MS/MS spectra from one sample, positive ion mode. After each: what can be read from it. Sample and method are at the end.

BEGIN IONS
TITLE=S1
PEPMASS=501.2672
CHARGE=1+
86.0606 158 C4H8NO+
86.0970 154 C5H12N+
127.0868 129 C6H11N2O+
155.0816 444 C7H11N2O2+
171.0765 105 C7H11N2O3+
212.1031 293 C9H14N3O3+
216.0980 147 C8H14N3O4+
260.1242 317 C10H18N3O5+
313.1505 151 C13H21N4O5+
331.1613 999 C13H23N4O6+
END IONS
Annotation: Likely formula C21H36N6O8 ([M+H]+, ion C21H37N6O8+). Confidence 0.88. Observed at 1.7 min.

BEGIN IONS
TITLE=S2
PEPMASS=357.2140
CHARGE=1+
86.0970 42 C5H12N+
127.0868 115 C6H11N2O+
155.0816 114 C7H11N2O2+
183.1493 50 C10H19N2O+
226.1187 82 C10H16N3O3+
229.1548 999 C11H21N2O3+
244.1293 44 C10H18N3O4+
286.1762 80 C13H24N3O4+
311.2082 43 C15H27N4O3+
357.2158 51 C16H29N4O5+ (precursor)
END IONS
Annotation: Tentatively CCC(C)C(NC(=O)C1CCCN1C(=O)CNC(=O)C(C)N)C(=O)O or a related isomer (C16H28N4O5, [M+H]+). Likely class: Polypeptides. Confidence 0.52. Observed at 1.6 min.
Possible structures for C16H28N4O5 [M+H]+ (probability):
CCC(C)C(NC(=O)C1CCCN1C(=O)CNC(=O)C(C)N)C(=O)O: 0.34
CC(C)CC(NC(=O)C1CCCN1C(=O)CNC(=O)C(C)N)C(=O)O (in silico): 0.04
not listed: 0.62

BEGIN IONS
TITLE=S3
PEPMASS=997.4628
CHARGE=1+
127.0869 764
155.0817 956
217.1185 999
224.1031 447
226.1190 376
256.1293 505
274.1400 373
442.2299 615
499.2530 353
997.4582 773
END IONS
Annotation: Fragments with one fitting formula: 155.0817 C7H11N2O2+, 127.0869 C6H11N2O+. Observed at 1.7 min.

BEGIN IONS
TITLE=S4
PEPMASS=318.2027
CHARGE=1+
86.0970 211 C5H12N+
87.0559 124 C3H7N2O+
114.0917 85 C6H12NO+
128.1072 28
132.1020 46 C6H14NO2+
159.1129 999 C7H15N2O2+
173.1286 688 C8H17N2O2+
187.1078 261 C8H15N2O3+
201.1234 161 C9H17N2O3+
231.1704 30
END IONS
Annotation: Likely formula C14H27N3O5 ([M+H]+, ion C14H28N3O5+). Confidence 0.98. Observed at 2.0 min.
Possible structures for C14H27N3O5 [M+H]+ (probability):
Ser-Val-Leu, CC(C)CC(NC(=O)C(NC(=O)C(N)CO)C(C)C)C(=O)O: 0.25
Ser-Val-Ile, CCC(C)C(NC(=O)C(NC(=O)C(N)CO)C(C)C)C(=O)O: 0.12
not listed: 0.63

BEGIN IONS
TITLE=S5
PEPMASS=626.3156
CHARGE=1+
86.0606 184 C4H8NO+
127.0868 81 C6H11N2O+
143.0816 78 C6H11N2O2+
143.1179 50 C7H15N2O+
155.0816 93 C7H11N2O2+
171.0765 397 C7H11N2O3+
189.0871 550 C7H13N2O4+
268.1292 96 C12H18N3O4+
286.1398 999 C12H20N3O5+
456.2091 710 C19H30N5O8+
END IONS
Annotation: Best ion formula, uncertain: C27H44N7O10+. Confidence 0.66. Observed at 1.7 min.

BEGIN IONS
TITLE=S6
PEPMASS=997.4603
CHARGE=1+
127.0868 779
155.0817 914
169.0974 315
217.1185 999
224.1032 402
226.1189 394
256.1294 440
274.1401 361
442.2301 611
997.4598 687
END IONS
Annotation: Fragments with one fitting formula: 169.0974 C8H13N2O2+, 155.0817 C7H11N2O2+, 127.0868 C6H11N2O+. Observed at 1.7 min.

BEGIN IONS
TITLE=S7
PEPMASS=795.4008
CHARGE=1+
86.0595 202 C4H8NO+
127.0868 489 C6H11N2O+
155.0817 516 C7H11N2O2+
171.0765 348 C7H11N2O3+
187.1079 647 C8H15N2O3+
268.1292 268 C12H18N3O4+
357.1772 320
454.2301 999
511.2516 327
795.4012 424 C34H55N10O12+ (precursor)
END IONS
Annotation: Best ion formula, uncertain: C34H55N10O12+. Confidence 0.59. Observed at 1.6 min.

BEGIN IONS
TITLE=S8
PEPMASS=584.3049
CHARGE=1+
86.0606 170 C4H8NO+
141.1023 144 C7H13N2O+
155.0816 124 C7H11N2O2+
169.0973 250 C8H13N2O2+
171.0765 331 C7H11N2O3+
244.1292 629 C10H18N3O4+
268.1292 131 C12H18N3O4+
311.1714 119
339.1663 194
414.1990 999 C17H28N5O7+
END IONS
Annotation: Best ion formula, uncertain: C25H42N7O9+. Confidence 0.64. Observed at 1.8 min.

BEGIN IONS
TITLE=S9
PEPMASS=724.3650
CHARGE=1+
116.0710 289 C5H10NO2+
127.0868 411 C6H11N2O+
155.0816 416 C7H11N2O2+
171.0765 218 C7H11N2O3+
173.0922 355 C7H13N2O3+
268.1294 151 C12H18N3O4+
286.1399 550 C12H20N3O5+
383.1927 999
440.2141 302
724.3631 494 C31H50N9O11+ (precursor)
END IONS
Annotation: Best ion formula, uncertain: C31H50N9O11+. Confidence 0.51. Observed at 1.7 min.

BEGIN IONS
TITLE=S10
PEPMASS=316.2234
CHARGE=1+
116.0710 12
118.0866 32
171.1493 999 C9H19N2O+
199.1443 433 C10H19N2O2+
217.1549 112 C10H21N2O3+
END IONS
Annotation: Tentatively CC(C)C(N)C(=O)NC(C(=O)NC(C(=O)O)C(C)C)C(C)C or a related isomer (C15H29N3O4, [M+H]+). Confidence 0.51. Observed at 1.6 min.
Possible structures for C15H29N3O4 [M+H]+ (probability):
CC(C)C(N)C(=O)NC(C(=O)NC(C(=O)O)C(C)C)C(C)C: 0.44
not listed: 0.56

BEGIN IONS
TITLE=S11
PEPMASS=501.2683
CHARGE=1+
86.0970 609 C5H12N+
129.0660 370 C5H9N2O2+
132.0656 590 C5H10NO3+
155.0815 378 C7H11N2O2+
169.1336 515 C9H17N2O+
197.1285 629 C10H17N2O2+
257.1244 557
268.1655 434 C13H22N3O3+
342.2136 999
370.2086 653 C16H28N5O5+
END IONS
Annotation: Likely formula C21H36N6O8 ([M+H]+, ion C21H37N6O8+). Confidence 0.81. Observed at 1.6 min.

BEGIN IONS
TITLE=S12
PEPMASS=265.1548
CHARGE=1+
103.0545 15
120.0811 815 C8H10N+
131.0495 18
149.0599 20
166.0864 999 C9H12NO2+
219.1493 53 C13H19N2O+
248.1273 12
265.1548 279 C14H21N2O3+ (precursor)
END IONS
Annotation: Tentatively 2-(5-aminopentanoylamino)-3-phenylpropanoic acid, NCCCCC(=O)NC(Cc1ccccc1)C(=O)O or a related isomer (C14H20N2O3, [M+H]+). Likely class: Carboxylic acids and derivatives. Confidence 0.51. Observed at 1.8 min.
Possible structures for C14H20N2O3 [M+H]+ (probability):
2-(5-aminopentanoylamino)-3-phenylpropanoic acid, NCCCCC(=O)NC(Cc1ccccc1)C(=O)O: 0.17
2-(4-aminopentanoylamino)-3-phenylpropanoic acid, CC(N)CCC(=O)NC(Cc1ccccc1)C(=O)O: 0.11
2-[(4-amino-2-methylbutanoyl)amino]-3-phenylpropanoic acid, CC(CCN)C(=O)NC(Cc1ccccc1)C(=O)O: 0.04
not listed: 0.68

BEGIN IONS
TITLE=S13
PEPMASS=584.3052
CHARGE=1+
86.0606 208 C4H8NO+
141.1023 138 C7H13N2O+
143.0816 117 C6H11N2O2+
155.0816 120 C7H11N2O2+
169.0973 242 C8H13N2O2+
171.0765 392 C7H11N2O3+
244.1293 614 C10H18N3O4+
268.1292 128 C12H18N3O4+
339.1664 195
414.2006 999
END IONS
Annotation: Best ion formula, uncertain: C25H42N7O9+. Confidence 0.64. Observed at 1.7 min.

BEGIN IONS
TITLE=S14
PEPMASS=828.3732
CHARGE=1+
127.0869 683 C6H11N2O+
155.0817 763 C7H11N2O2+
169.1337 999 C9H17N2O+
189.0869 327 C7H13N2O4+
217.1186 486 C9H17N2O4+
229.1552 435 C11H21N2O3+
256.1293 386 C11H18N3O4+
414.2002 350
470.2610 325
828.3735 754 C34H54N9O15+ (precursor)
END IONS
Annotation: Best ion formula, uncertain: C34H54N9O15+. Confidence 0.59. Observed at 1.9 min.

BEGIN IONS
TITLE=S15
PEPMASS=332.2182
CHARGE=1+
84.0814 28
86.0970 66 C5H12N+
101.0714 148 C4H9N2O+
128.1072 68 C7H14NO+
129.1024 80 C6H13N2O+
132.1020 26
173.1286 999 C8H17N2O2+
187.1442 135 C9H19N2O2+
201.1235 271 C9H17N2O3+
215.1391 35
END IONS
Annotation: Likely formula C15H29N3O5 ([M+H]+, ion C15H30N3O5+). Confidence 0.97. Observed at 1.8 min.
Possible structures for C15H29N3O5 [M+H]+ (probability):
Thr-Val-Leu, CC(C)CC(NC(=O)C(NC(=O)C(N)C(C)O)C(C)C)C(=O)O: 0.21
Thr-Val-Ile, CCC(C)C(NC(=O)C(NC(=O)C(N)C(C)O)C(C)C)C(=O)O: 0.09
not listed: 0.70

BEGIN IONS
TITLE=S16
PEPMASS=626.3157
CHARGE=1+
86.0607 187 C4H8NO+
127.0868 91 C6H11N2O+
143.0816 80 C6H11N2O2+
143.1180 54 C7H15N2O+
155.0816 92 C7H11N2O2+
171.0765 384 C7H11N2O3+
189.0871 517 C7H13N2O4+
268.1293 95 C12H18N3O4+
286.1399 999 C12H20N3O5+
456.2093 687 C19H30N5O8+
END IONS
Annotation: Best ion formula, uncertain: C27H44N7O10+. Confidence 0.66. Observed at 1.6 min.

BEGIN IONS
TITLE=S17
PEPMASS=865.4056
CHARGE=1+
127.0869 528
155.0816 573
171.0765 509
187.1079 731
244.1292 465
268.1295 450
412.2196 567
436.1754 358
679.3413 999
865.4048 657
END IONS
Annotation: Fragments with one fitting formula: 171.0765 C7H11N2O3+, 155.0816 C7H11N2O2+, 127.0869 C6H11N2O+. Observed at 1.7 min.

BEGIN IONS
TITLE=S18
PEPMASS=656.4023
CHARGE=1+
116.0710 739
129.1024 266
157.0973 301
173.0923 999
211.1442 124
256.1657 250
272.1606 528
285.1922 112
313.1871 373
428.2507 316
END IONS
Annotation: Fragments with one fitting formula: 173.0923 C7H13N2O3+, 157.0973 C7H13N2O2+, 129.1024 C6H13N2O+, 116.0710 C5H10NO2+. Observed at 1.8 min.

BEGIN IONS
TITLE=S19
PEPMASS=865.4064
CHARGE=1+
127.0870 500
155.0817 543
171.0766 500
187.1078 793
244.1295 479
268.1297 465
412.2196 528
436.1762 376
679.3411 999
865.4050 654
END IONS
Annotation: Fragments with one fitting formula: 171.0766 C7H11N2O3+, 155.0817 C7H11N2O2+, 127.0870 C6H11N2O+. Observed at 1.8 min.

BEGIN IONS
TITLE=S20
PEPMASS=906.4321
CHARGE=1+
86.0607 287 C4H8NO+
127.0868 421 C6H11N2O+
155.0816 380 C7H11N2O2+
171.0765 486 C7H11N2O3+
244.1293 415 C10H18N3O4+
268.1293 428 C12H18N3O4+
414.1987 331
511.2514 999
778.3738 678
906.4314 554 C39H60N11O14+ (precursor)
END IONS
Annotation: Best ion formula, uncertain: C39H60N11O14+. Confidence 0.52. Observed at 1.5 min.

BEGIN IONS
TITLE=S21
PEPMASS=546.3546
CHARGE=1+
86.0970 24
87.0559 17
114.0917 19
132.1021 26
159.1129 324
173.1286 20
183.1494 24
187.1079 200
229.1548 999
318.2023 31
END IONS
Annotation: Fragments with one fitting formula: 159.1129 C7H15N2O2+. Candidate ion formulas, none certain: C30H48N3O6+, score 0.38. Observed at 1.9 min.

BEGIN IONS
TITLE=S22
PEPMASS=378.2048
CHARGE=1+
84.0814 39
86.0970 41 C5H12N+
116.0709 999 C5H10NO2+
136.0758 998 C8H10NO+
169.1339 39
190.1227 41 C12H16NO+
197.0922 58 C9H13N2O3+
233.1317 52 C18H17+
235.1442 715 C13H19N2O2+
263.1391 194 C14H19N2O3+
END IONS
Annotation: Tentatively Tyr-Val-Pro, CC(C)C(NC(=O)C(N)Cc1ccc(O)cc1)C(=O)N1CCCC1C(=O)O or a related isomer (C19H27N3O5, [M+H]+). Likely class: Carboxylic acids and derivatives. Confidence 0.52. Observed at 1.6 min.
Possible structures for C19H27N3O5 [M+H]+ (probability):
Val-Tyr-Pro, CC(C)C(N)C(=O)NC(Cc1ccc(O)cc1)C(=O)N1CCCC1C(=O)O: 0.27
Tyr-Val-Pro, CC(C)C(NC(=O)C(N)Cc1ccc(O)cc1)C(=O)N1CCCC1C(=O)O: 0.20
not listed: 0.53

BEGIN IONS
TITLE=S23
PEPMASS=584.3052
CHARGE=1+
86.0607 194 C4H8NO+
127.0868 127 C6H11N2O+
141.1023 148 C7H13N2O+
155.0816 170 C7H11N2O2+
169.0973 254 C8H13N2O2+
171.0765 354 C7H11N2O3+
244.1293 597 C10H18N3O4+
268.1291 139 C12H18N3O4+
339.1664 198
414.1994 999 C17H28N5O7+
END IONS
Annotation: Best ion formula, uncertain: C25H42N7O9+. Confidence 0.64. Observed at 1.6 min.

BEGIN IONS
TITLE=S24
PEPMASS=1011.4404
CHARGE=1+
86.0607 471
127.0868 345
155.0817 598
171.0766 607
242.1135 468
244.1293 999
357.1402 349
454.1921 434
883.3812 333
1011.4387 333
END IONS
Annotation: Fragments with one fitting formula: 171.0766 C7H11N2O3+, 155.0817 C7H11N2O2+, 127.0868 C6H11N2O+, 86.0607 C4H8NO+. Observed at 1.6 min.

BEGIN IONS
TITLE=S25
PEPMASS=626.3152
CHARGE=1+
86.0606 179 C4H8NO+
127.0868 73 C6H11N2O+
143.0816 75 C6H11N2O2+
143.1180 52 C7H15N2O+
155.0816 94 C7H11N2O2+
171.0765 388 C7H11N2O3+
189.0871 547 C7H13N2O4+
268.1292 91 C12H18N3O4+
286.1398 999 C12H20N3O5+
456.2091 701 C19H30N5O8+
END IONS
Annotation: Best ion formula, uncertain: C27H44N7O10+. Confidence 0.66. Observed at 1.8 min.

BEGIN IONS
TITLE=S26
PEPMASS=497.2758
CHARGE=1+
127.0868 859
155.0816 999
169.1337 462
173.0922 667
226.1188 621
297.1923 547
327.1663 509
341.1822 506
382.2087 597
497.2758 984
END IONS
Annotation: Fragments with one fitting formula: 173.0922 C7H13N2O3+, 155.0816 C7H11N2O2+, 127.0868 C6H11N2O+. Observed at 1.6 min.

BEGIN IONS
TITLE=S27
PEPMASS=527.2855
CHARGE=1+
116.0709 224 C5H10NO2+
127.0868 351 C6H11N2O+
143.1180 187 C7H15N2O+
155.0816 407 C7H11N2O2+
171.1129 203 C8H15N2O2+
173.0922 203 C7H13N2O3+
229.1184 999 C10H17N2O4+
286.1396 196 C12H20N3O5+
371.1927 210 C16H27N4O6+
527.2845 322 C23H39N6O8+ (precursor)
END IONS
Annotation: Best ion formula, uncertain: C23H39N6O8+. Confidence 0.51. Observed at 1.6 min.

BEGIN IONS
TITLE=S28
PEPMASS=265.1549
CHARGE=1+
120.0811 761 C8H10N+
131.0490 17
149.0600 15
166.0864 999 C9H12NO2+
219.1493 54 C13H19N2O+
265.1547 280 C14H21N2O3+ (precursor)
END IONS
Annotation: Tentatively 2-(5-aminopentanoylamino)-3-phenylpropanoic acid, NCCCCC(=O)NC(Cc1ccccc1)C(=O)O or a related isomer (C14H20N2O3, [M+H]+). Confidence 0.51. Observed at 1.9 min.
Possible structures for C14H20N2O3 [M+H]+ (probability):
2-(5-aminopentanoylamino)-3-phenylpropanoic acid, NCCCCC(=O)NC(Cc1ccccc1)C(=O)O: 0.17
2-(4-aminopentanoylamino)-3-phenylpropanoic acid, CC(N)CCC(=O)NC(Cc1ccccc1)C(=O)O: 0.11
2-[(4-amino-2-methylbutanoyl)amino]-3-phenylpropanoic acid, CC(CCN)C(=O)NC(Cc1ccccc1)C(=O)O: 0.04
not listed: 0.68

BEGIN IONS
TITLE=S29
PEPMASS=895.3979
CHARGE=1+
86.0607 174 C4H8NO+
127.0868 999 C6H11N2O+
155.0816 584 C7H11N2O2+
171.0767 315 C7H11N2O3+
173.0923 445 C7H13N2O3+
250.1186 185
268.1298 211
270.1449 560
831.4003 306
895.3984 841 C38H59N10O13S+ (precursor)
END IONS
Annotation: Tentatively CSCCC(NC(=O)C1CCCN1C(=O)CNC(=O)C1CC(O)CN1C(=O)C1CCCN1C(=O)CNC(=O)C1CC(O)CN1C(=O)C1CCCN1C(=O)CN)C(=O)NCC(=O)O or a related isomer (C38H58N10O13S, [M+H]+). Confidence 0.52. Observed at 1.6 min.

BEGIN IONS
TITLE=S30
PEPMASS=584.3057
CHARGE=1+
86.0606 171 C4H8NO+
141.1023 128 C7H13N2O+
155.0815 108 C7H11N2O2+
169.0973 239 C8H13N2O2+
171.0765 324 C7H11N2O3+
244.1292 586 C10H18N3O4+
268.1292 121 C12H18N3O4+
311.1713 110
339.1664 185
414.1992 999 C17H28N5O7+
END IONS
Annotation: Best ion formula, uncertain: C25H42N7O9+. Confidence 0.64. Observed at 1.9 min.

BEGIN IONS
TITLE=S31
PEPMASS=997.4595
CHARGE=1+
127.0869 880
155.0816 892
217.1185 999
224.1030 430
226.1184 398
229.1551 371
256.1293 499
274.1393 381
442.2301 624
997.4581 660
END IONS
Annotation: Fragments with one fitting formula: 155.0816 C7H11N2O2+, 127.0869 C6H11N2O+. Observed at 1.8 min.

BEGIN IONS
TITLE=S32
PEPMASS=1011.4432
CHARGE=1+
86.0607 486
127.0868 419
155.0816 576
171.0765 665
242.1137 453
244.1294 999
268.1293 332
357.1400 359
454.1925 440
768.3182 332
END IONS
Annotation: Fragments with one fitting formula: 171.0765 C7H11N2O3+, 155.0816 C7H11N2O2+, 127.0868 C6H11N2O+, 86.0607 C4H8NO+. Observed at 1.7 min.

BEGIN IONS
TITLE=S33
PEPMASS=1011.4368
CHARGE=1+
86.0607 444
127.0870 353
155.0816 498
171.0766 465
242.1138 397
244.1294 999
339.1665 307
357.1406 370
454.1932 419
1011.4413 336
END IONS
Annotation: Fragments with one fitting formula: 171.0766 C7H11N2O3+, 155.0816 C7H11N2O2+, 127.0870 C6H11N2O+, 86.0607 C4H8NO+. Observed at 1.6 min.

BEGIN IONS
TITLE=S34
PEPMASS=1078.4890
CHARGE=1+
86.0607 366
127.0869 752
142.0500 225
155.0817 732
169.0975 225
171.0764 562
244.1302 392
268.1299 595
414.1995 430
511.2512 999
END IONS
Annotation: Fragments with one fitting formula: 171.0764 C7H11N2O3+, 169.0975 C8H13N2O2+, 155.0817 C7H11N2O2+, 142.0500 C6H8NO3+, 127.0869 C6H11N2O+, 86.0607 C4H8NO+. Observed at 2.0 min.

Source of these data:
Source: Alteromonas
Acquired on: Q Exactive
Run details: medium: iron-free medium; extract: PPL SPE, acidified to pH 2; genotype: wild type
Dataset: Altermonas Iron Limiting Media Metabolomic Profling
